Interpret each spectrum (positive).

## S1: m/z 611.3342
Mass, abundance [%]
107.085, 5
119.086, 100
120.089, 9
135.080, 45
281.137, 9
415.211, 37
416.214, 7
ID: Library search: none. Formula: undetermined. Low-mass fragments fit 119.086 C9H11+, 107.085 C8H11+. Elutes at 581 s.

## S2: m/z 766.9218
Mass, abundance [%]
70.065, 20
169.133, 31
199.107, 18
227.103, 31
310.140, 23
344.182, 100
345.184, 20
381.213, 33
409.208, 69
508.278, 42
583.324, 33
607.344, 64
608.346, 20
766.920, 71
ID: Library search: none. Formula: undetermined. Low-mass fragments fit 169.133 C9H17N2O+, 70.065 C4H8N+. Elutes at 433 s.

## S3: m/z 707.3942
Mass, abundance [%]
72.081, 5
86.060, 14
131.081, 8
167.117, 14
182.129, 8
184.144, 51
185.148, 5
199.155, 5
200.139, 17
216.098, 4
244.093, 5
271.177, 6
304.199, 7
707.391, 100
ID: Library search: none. Formula: undetermined. Low-mass fragments fit 131.081 C5H11N2O2+, 86.060 C4H8NO+, 72.081 C4H10N+. Elutes at 157 s.

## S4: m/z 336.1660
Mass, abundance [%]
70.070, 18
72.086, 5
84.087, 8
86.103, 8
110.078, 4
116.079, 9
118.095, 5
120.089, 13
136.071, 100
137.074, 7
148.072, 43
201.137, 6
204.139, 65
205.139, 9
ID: Tentative composition C15H22N5O4+. (p = 0.53). Elutes at 252 s.

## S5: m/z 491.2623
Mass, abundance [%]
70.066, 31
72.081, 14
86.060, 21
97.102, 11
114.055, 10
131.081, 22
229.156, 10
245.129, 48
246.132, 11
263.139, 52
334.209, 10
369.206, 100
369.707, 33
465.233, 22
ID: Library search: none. Formula: undetermined. Low-mass fragments fit 131.081 C5H11N2O2+, 97.102 C7H13+, 86.060 C4H8NO+, 72.081 C4H10N+, 70.066 C4H8N+. Elutes at 185 s.

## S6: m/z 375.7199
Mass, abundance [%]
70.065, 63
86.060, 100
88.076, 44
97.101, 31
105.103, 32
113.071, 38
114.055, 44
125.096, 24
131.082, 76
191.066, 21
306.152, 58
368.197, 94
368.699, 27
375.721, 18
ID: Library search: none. Formula: undetermined. Low-mass fragments fit 131.082 C5H11N2O2+, 114.055 C5H8NO2+, 88.076 C4H10NO+, 86.060 C4H8NO+, 70.065 C4H8N+. Elutes at 77 s.

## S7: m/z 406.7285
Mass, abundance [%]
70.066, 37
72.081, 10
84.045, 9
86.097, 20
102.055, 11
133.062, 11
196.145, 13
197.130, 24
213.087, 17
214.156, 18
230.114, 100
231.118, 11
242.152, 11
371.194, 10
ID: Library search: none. Formula: undetermined. Low-mass fragments fit 102.055 C4H8NO2+, 86.097 C5H12N+, 84.045 C4H6NO+, 72.081 C4H10N+, 70.066 C4H8N+. Elutes at 259 s.

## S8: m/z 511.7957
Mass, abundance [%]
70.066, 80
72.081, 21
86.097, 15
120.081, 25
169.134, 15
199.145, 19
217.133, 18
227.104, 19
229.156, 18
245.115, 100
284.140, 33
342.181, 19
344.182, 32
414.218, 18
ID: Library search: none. Formula: undetermined. Low-mass fragments fit 169.134 C9H17N2O+, 120.081 C8H10N+, 86.097 C5H12N+, 72.081 C4H10N+, 70.066 C4H8N+. Elutes at 276 s.

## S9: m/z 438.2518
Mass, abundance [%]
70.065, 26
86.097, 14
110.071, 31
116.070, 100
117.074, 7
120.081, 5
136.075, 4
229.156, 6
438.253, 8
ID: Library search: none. Formula: undetermined. Low-mass fragments fit 116.070 C5H10NO2+, 110.071 C5H8N3+, 86.097 C5H12N+, 70.065 C4H8N+. Elutes at 326 s.

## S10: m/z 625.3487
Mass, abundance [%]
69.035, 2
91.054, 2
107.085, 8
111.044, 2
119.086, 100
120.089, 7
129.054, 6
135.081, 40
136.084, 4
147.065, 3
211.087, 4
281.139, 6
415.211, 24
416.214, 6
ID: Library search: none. Ranked ion formulas (unconfirmed): C35H49N2O8+ 0.10. Low-mass fragments fit 135.081 C9H11O+, 129.054 C6H9O3+, 119.086 C9H11+, 107.085 C8H11+. Elutes at 576 s.

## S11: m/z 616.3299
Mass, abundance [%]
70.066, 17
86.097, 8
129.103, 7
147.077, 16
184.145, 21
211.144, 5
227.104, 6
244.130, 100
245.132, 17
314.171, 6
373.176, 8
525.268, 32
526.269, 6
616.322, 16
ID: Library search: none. Formula: undetermined. Mass differences fit C3H9NO2 to 525.268. Low-mass fragments fit 86.097 C5H12N+, 70.066 C4H8N+. Elutes at 206 s.

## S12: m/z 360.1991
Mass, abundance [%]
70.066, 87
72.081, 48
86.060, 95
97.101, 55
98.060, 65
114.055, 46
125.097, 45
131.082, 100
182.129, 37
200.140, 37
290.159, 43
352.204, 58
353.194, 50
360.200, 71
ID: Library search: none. Formula: undetermined. Low-mass fragments fit 131.082 C5H11N2O2+, 98.060 C5H8NO+, 97.101 C7H13+, 86.060 C4H8NO+, 70.066 C4H8N+. Elutes at 175 s.

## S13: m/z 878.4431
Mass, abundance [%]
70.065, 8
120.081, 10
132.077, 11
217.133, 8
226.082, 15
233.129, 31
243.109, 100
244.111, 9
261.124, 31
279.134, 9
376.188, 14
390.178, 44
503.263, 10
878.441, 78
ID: Ion C43H60N9O11+, likely [M+H]+ of C43H59N9O11; structure open. (p = 0.77). Elutes at 319 s.

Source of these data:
Organism or sample type: Burkholderia
Mass spectrometer: impact
Time: 48 h
Medium: LB
Extract: solid-phase extraction
Title: Burkholderia trimethoprim LB
